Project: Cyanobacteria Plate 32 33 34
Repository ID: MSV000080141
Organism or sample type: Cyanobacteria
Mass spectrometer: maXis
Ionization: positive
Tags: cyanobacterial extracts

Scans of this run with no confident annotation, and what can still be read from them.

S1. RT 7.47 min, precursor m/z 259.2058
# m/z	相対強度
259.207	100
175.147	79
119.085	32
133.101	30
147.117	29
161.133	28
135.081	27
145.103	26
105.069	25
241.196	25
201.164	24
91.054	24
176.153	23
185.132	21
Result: The ion is C18H27O+.
Peaks:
91.054: C7H7+
105.069: C8H9+
119.085: C9H11+
133.101: C10H13+
135.081: C9H11O+
147.117: C11H15+
161.133: C12H17+ (loss of C6H10O)
185.132: C14H17+ (loss of C4H10O)
201.164: C15H21+ (loss of C3H6O)
241.196: C18H25+ (loss of H2O)
259.207: C18H27O+ (precursor)

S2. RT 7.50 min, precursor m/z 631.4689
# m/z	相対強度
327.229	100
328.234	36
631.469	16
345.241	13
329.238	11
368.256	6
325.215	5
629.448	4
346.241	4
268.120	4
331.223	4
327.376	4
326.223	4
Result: Best ion formula, uncertain: C40H64NaO4+.
Peaks:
327.229: C20H32NaO2+
631.469: C40H64NaO4+ (precursor)

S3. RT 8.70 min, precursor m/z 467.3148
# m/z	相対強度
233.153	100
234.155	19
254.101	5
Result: Best ion formula, uncertain: C30H43O4+.
Peaks:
233.153: C15H21O2+

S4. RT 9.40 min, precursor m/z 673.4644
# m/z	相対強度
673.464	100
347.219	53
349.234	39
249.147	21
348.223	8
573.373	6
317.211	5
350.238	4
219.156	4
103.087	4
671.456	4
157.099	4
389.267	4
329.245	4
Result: Best ion formula, uncertain: C38H66NaO8+.
Peaks:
317.211: C20H29O3+
347.219: C19H32NaO4+
349.234: C19H34NaO4+
573.373: C32H54NaO7+
673.464: C38H66NaO8+ (precursor)

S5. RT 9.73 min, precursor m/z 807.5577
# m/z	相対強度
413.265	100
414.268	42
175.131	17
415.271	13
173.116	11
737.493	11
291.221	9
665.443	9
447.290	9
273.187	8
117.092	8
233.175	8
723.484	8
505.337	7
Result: Low-mass fragments fit 117.092 C6H13O2+.

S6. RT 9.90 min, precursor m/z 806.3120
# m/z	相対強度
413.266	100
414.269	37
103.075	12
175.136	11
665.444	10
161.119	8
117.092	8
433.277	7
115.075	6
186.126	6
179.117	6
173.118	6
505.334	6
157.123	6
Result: Low-mass fragments fit 173.118 C9H17O3+, 157.123 C9H17O2+, 117.092 C6H13O2+.

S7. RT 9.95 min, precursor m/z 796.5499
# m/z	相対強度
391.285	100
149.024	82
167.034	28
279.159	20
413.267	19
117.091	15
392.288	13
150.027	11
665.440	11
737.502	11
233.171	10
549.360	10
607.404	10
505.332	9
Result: Best ion formula, uncertain: C44H79NO9P+.
Peaks:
117.091: C6H13O2+
149.024: C8H5O3+
167.034: C8H7O4+
279.159: C16H23O4+
391.285: C24H39O4+
665.440: C37H64NO7P+•
737.502: C41H72NO8P+•

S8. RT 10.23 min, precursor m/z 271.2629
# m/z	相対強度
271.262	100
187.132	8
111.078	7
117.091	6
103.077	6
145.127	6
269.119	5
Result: The ion is C17H35O2+. This scan alone may not settle the call.

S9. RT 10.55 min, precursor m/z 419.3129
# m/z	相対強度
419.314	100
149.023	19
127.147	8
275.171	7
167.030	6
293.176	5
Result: Tentatively Bis(3,5,5-trimethylhexyl) phthalate, CC(CCOC(=O)c1ccccc1C(=O)OCCC(C)CC(C)(C)C)CC(C)(C)C or a related isomer (C26H42O4, [M+H]+).
Peaks:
127.147: C9H19+
149.023: C8H5O3+
293.176: C17H25O4+
419.314: C26H43O4+ (precursor)
Structure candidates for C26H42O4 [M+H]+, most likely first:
Diisononyl phthalate, CC(C)CCCCCCOC(=O)c1ccccc1C(=O)OCCCCCCC(C)C: 0.17
Bis(3,5,5-trimethylhexyl) phthalate, CC(CCOC(=O)c1ccccc1C(=O)OCCC(C)CC(C)(C)C)CC(C)(C)C: 0.07
Di(2,6-dimethyl-4-heptyl) phthalate, CC(C)CC(CC(C)C)OC(=O)c1ccccc1C(=O)OC(CC(C)C)CC(C)C: 0.03
something else: 0.73

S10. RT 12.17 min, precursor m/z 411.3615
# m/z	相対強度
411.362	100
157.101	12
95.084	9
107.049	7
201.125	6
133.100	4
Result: Best ion formula, uncertain: C29H47O+.
Peaks:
95.084: C7H11+
107.049: C7H7O+
157.101: C12H13+
411.362: C29H47O+ (precursor)

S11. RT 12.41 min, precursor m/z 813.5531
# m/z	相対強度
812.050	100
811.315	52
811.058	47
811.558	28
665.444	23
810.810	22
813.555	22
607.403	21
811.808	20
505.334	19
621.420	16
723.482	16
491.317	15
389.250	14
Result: Unassigned.
